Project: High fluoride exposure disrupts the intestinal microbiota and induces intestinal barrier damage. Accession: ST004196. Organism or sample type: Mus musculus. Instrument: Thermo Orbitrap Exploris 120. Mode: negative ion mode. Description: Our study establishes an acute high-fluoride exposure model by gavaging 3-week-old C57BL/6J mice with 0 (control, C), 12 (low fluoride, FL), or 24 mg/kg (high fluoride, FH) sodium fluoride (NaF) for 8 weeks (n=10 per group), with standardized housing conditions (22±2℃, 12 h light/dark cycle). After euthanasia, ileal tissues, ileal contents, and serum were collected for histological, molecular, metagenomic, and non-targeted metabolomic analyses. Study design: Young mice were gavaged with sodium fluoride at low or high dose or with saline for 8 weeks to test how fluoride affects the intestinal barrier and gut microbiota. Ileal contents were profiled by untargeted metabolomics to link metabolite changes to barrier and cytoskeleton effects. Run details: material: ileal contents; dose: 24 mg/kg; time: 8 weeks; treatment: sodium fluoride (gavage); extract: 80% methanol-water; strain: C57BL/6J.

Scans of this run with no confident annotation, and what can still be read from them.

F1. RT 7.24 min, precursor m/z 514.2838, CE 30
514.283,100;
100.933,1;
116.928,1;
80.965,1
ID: Ion formula probably C26H44NO7S-. A better scan would help confirm this.

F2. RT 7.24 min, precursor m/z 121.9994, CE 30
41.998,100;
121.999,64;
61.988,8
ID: Ion formula probably C4N3O2-.

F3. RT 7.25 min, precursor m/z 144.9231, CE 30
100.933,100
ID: Likely inorganic or metal-containing ion. A better scan would help confirm this.

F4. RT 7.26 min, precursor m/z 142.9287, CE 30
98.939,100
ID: Likely inorganic or metal-containing ion. A better scan would help confirm this.

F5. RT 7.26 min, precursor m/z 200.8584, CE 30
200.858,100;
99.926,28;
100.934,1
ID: Likely inorganic or metal-containing ion. A better scan would help confirm this.

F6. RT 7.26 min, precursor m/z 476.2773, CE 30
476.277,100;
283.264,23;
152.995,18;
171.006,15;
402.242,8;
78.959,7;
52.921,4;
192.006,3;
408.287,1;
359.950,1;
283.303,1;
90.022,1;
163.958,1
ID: Ion formula probably C23H43NO7P-. Likely class: Glycerophospholipids.
Peaks:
- 476.277: precursor
- 283.264: C18H35O2-
- 192.006: C5H7NO5P-
- 171.006: C3H8O6P-
- 152.995: C3H6O5P-
- 78.959: O3P-

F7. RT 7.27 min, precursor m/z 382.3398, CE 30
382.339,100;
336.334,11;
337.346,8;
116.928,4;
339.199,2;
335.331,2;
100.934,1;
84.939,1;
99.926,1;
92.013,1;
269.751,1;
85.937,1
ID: Ion formula C24H45O3-; adduct and structure open. What was isolated is the M+1 isotope of that ion.

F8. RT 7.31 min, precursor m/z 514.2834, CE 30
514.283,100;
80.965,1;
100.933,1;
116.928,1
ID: Ion formula probably C26H44NO7S-. A better scan would help confirm this.
